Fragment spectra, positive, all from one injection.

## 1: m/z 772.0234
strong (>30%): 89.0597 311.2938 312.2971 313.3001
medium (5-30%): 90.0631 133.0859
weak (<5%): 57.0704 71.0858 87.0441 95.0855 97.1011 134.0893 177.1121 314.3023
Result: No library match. No formula scored well. Low-mass fragments fit 89.0597 C4H9O2+. Often a marker: 89.0597 (polyethylene glycol unit); isomers are possible. It comes off at 510 s.

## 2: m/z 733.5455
strong (>30%): 59.0496 [C3H7O+] 89.0598 227.2008 [C14H27O2+] 313.2729 [C19H37O3+] 733.5463 [precursor]
medium (5-30%): 57.0339 [C3H5O+] 57.0704 [C4H9+] 71.0859 [C5H11+] 81.0701 [C6H9+] 87.0443 [C4H7O2+] 95.0856 [C7H11+] 133.0864 199.1690 [C12H23O2+] 255.2318 [C16H31O2+]
Result: Tentative composition C38H78NaO11+. This ion alone may not settle the call. (p = 0.52). It comes off at 534 s.

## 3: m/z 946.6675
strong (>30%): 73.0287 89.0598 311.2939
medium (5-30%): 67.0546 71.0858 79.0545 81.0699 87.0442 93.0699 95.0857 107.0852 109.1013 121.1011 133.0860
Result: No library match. No formula scored well. Low-mass fragments fit 121.1011 C9H13+, 109.1013 C8H13+, 107.0852 C8H11+, 95.0857 C7H11+, 93.0699 C7H9+, 89.0598 C4H9O2+, 87.0442 C4H7O2+, 81.0699 C6H9+, 79.0545 C6H7+, 73.0287 C3H5O2+, 71.0858 C5H11+, 67.0546 C5H7+. Often a marker: 89.0598 (polyethylene glycol unit); isomers are possible. It comes off at 522 s.

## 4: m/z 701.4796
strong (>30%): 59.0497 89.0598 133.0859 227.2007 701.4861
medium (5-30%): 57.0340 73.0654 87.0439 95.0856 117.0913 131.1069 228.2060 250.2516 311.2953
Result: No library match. Tentative formulas, best first: C33H69N2O13+ 0.09. Low-mass fragments fit 131.1069 C7H15O2+, 117.0913 C6H13O2+, 95.0856 C7H11+, 89.0598 C4H9O2+, 87.0439 C4H7O2+, 73.0654 C4H9O+, 59.0497 C3H7O+, 57.0340 C3H5O+. Often a marker: 89.0598 (polyethylene glycol unit); isomers are possible. It comes off at 542 s.

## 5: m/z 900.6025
strong (>30%): 89.0599 [C4H9O2+] 227.2010 [C14H27O2+]
medium (5-30%): 59.0497 [C3H7O+] 67.0547 [C5H7+] 81.0701 [C6H9+] 87.0444 [C4H7O2+] 93.0701 [C7H9+] 95.0857 [C7H11+] 121.1013 [C9H13+] 131.0860 [C10H11+] 133.0857 171.1390 199.1686 [C12H23O2+] 730.4182
Result: Tentatively the lipid Hex2Cer 34:1;O3 (C46H87NO14, [M+Na]+). This ion alone may not settle the call. (p = 0.69). It comes off at 540 s.

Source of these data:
Sample origin: Homo sapiens
Acquired on: Q Exactive
Study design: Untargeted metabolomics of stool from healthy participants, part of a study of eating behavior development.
Material: stool
Method: C18 RP-UHPLC, Q Exactive, positive mode
Extract: ethanol-water (9:1)
Clinical group: healthy
Dataset: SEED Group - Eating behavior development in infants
